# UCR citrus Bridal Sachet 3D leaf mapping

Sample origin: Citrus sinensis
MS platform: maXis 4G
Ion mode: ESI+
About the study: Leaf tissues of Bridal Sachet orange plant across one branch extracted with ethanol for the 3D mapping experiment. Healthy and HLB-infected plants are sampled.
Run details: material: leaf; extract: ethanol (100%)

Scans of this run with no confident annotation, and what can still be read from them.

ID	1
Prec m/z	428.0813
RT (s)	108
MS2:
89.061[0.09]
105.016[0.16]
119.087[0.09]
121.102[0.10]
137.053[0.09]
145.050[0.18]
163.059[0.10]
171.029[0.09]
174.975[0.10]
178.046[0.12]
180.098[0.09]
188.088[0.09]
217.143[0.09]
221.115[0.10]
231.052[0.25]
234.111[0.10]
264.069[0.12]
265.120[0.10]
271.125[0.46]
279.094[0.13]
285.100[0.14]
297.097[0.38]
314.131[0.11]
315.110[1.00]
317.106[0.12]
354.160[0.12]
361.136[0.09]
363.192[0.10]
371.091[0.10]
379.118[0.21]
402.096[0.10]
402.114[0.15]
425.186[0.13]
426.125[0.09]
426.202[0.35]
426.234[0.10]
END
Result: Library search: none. No formula scored well. By mass alone: 121.102 C9H13+, 89.061 C4H9O2+.

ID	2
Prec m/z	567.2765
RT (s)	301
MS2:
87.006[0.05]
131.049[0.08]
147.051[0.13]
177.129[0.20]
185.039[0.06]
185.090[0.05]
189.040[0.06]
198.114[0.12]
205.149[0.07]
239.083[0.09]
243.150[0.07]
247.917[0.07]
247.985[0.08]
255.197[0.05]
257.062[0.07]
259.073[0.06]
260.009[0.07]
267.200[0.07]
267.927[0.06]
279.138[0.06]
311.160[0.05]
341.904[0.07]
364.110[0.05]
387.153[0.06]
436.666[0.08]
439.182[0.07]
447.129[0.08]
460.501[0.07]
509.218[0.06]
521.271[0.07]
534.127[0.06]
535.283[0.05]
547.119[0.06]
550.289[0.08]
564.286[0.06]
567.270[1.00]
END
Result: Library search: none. No formula scored well. Losses from the precursor: CH2O2 to 521.271. By mass alone: 87.006 C3H3O3+.

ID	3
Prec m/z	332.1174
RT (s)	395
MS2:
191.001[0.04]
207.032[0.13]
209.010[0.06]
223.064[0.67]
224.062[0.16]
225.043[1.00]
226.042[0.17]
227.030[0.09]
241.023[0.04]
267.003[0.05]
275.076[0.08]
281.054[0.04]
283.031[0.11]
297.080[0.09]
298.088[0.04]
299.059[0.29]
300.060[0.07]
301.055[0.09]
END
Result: Likely siloxane background ion. Estimated probability 0.95.

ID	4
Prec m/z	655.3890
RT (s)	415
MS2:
75.044[0.09] C3H7O2+
89.059[0.12] C4H9O2+
133.090[0.12]
145.077[0.08]
147.053[0.08]
147.085[0.11]
181.078[0.09]
199.004[0.08]
199.087[0.10]
239.238[0.45] C16H31O+
240.111[0.14]
240.242[0.14]
242.252[0.11]
243.080[0.09] C18H11O+
247.079[0.08] C10H15O7+
268.165[0.08]
276.259[0.08]
309.201[0.08]
313.274[0.66] C19H37O3+
314.278[0.19]
317.935[0.11]
331.281[1.00] C19H39O4+
332.290[0.21]
351.133[0.10]
353.219[0.09] C16H33O8+
418.981[0.08]
457.305[0.09]
476.218[0.09]
476.321[0.18]
569.276[0.11] C25H45O14+ (C6H14 lost)
592.422[0.09]
641.456[0.11]
644.408[0.09]
644.915[0.16]
651.864[0.08]
651.917[0.11]
END
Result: Tentative composition C31H59O14+.

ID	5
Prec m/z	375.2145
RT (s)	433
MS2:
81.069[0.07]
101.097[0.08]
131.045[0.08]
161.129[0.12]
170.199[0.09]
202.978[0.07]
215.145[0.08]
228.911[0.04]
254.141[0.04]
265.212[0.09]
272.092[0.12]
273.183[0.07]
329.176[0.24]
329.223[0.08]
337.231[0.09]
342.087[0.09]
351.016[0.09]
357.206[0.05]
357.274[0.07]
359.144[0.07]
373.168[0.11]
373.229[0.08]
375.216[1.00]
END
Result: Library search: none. No formula scored well. Losses from the precursor: H2O to 357.206. By mass alone: 101.097 C6H13O+.

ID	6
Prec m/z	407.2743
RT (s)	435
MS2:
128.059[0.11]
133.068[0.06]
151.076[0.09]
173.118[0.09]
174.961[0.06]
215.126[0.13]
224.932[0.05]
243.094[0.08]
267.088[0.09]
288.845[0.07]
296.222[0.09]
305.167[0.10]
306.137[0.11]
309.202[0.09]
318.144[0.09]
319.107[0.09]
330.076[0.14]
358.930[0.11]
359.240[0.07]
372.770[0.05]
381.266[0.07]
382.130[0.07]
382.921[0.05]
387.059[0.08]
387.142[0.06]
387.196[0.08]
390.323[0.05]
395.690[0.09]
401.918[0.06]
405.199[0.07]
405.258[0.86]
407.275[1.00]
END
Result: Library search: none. Tentative formulas, best first: C19H39N2O7+ (46% of fragment height).

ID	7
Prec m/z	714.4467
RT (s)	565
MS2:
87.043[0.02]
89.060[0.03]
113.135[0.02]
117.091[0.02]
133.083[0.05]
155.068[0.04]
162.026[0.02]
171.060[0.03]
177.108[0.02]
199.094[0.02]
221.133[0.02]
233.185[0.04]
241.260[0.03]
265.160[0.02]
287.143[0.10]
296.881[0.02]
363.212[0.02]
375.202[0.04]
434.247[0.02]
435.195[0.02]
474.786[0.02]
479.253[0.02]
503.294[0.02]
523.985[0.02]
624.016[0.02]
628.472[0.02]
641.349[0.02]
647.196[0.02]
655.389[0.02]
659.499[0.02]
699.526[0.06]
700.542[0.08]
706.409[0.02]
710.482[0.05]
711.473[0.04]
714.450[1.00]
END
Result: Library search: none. No formula scored well. By mass alone: 89.060 C4H9O2+, 87.043 C4H7O2+. Often a marker: 89.060 (polyethylene glycol unit); isomers are possible.

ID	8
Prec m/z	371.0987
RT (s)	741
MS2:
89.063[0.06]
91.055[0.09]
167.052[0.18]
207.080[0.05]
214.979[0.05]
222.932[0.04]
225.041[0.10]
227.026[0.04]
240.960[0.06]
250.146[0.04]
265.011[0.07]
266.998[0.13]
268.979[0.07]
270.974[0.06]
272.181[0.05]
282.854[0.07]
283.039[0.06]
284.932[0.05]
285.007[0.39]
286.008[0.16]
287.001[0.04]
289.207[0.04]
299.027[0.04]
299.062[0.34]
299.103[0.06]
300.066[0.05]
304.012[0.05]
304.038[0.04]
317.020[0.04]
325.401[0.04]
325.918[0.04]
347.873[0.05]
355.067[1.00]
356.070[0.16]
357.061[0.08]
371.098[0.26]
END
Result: Likely siloxane background ion. Estimated probability 0.95.
